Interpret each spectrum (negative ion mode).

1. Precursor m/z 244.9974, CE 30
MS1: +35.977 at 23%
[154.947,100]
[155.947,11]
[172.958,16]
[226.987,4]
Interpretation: Reads as inorganic or metal-containing ion. tR 163 s.

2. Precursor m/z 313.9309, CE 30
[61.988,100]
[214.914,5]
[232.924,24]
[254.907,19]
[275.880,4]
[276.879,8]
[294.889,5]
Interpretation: Reads as inorganic or metal-containing ion. tR 163 s.

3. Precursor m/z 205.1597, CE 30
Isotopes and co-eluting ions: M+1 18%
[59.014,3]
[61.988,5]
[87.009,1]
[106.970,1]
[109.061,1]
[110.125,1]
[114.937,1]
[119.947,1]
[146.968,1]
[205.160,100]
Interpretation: Tentative composition C14H21O-. This scan alone may not settle the call. tR 164 s.

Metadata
Instrument: Thermo Q Exactive Orbitrap
Run details: run type: pooled QC; chromatography: Reversed phase; ACQUITY UPLC BEH C18 (50 x 2.1 mm, 1.7 µm); material: Blood (serum)
Project: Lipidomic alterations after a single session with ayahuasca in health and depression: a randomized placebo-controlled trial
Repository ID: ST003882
